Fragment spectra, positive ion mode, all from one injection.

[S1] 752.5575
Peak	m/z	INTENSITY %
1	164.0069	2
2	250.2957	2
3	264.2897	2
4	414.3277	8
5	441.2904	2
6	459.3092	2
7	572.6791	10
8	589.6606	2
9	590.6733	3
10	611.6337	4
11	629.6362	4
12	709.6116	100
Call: Composition C41H80NNaO7P+; not identified further. Another ion of the same compound would help confirm this. Some main peaks are unassigned, so the spectrum may be mixed. Observed at 23.0 min.

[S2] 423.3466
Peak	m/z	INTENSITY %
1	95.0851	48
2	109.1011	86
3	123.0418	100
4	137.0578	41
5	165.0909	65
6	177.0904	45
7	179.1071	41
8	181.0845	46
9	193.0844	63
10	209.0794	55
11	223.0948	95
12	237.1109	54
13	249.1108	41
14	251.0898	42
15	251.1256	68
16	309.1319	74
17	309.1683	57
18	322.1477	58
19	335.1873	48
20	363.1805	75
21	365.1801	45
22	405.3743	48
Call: Low-mass fragments fit 109.1011 C8H13+, 95.0851 C7H11+. No formula scored well. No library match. Observed at 14.2 min.

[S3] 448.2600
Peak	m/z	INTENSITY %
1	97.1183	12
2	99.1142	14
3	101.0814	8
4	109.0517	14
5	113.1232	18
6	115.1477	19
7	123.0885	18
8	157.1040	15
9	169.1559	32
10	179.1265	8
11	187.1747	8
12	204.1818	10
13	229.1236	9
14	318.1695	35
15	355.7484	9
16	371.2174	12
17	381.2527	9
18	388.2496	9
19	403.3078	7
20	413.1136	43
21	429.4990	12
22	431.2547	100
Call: Low-mass fragments fit 115.1477 C8H19+, 101.0814 C3H9N4+. No formula scored well. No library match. Observed at 4.5 min.

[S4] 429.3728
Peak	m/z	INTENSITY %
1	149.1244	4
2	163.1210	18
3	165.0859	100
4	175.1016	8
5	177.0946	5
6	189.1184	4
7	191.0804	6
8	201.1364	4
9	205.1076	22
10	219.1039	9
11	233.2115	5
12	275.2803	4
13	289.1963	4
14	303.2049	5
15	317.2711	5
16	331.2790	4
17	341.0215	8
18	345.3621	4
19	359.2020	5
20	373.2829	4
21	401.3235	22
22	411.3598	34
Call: Best ion formula, uncertain: C29H49O2+. Some main peaks are unassigned, so the spectrum may be mixed. Observed at 26.3 min.

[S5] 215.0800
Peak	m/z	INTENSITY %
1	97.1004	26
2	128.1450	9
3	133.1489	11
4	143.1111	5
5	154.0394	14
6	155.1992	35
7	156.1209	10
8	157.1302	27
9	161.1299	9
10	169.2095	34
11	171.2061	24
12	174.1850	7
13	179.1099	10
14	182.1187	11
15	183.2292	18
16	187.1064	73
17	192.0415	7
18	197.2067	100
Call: No formula scored well. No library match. Observed at 2.8 min.

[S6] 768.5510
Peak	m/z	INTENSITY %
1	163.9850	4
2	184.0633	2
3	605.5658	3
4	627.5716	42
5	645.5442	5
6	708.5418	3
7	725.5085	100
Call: Probably PE 36:1, C41H80NO8P, as [M+Na]+. This scan alone may not settle the call. Observed at 22.4 min.
Assigned peaks: 725.5085 C39H75NaO8P+ (loss of C2H5N); 645.5442 C39H74NaO5+ (loss of C2H6NO3P)

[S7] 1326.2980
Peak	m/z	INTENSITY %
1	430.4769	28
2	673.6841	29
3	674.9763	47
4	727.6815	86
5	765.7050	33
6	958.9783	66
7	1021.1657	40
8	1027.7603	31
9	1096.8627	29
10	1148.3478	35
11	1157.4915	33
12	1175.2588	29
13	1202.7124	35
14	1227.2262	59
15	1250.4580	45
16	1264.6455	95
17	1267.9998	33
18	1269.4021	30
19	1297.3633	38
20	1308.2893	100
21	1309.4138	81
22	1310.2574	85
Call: Precursor loses H2O to 1308.2893. No formula scored well. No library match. Observed at 29.3 min.

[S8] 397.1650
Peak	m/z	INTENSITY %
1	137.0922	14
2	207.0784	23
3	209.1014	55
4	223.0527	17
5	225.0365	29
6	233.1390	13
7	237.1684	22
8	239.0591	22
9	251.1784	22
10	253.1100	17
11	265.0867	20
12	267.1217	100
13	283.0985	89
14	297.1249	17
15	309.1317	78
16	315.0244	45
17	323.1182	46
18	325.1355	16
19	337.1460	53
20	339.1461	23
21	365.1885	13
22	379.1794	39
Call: No formula scored well. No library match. Observed at 2.8 min.

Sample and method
Source: Homo sapiens
Mass spectrometer: LTQ Velos ETD
Study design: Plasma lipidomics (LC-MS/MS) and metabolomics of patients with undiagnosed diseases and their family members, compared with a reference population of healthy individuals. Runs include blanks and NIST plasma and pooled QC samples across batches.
Material: blood plasma
Method: LC-MS/MS lipidomics, positive mode
Study: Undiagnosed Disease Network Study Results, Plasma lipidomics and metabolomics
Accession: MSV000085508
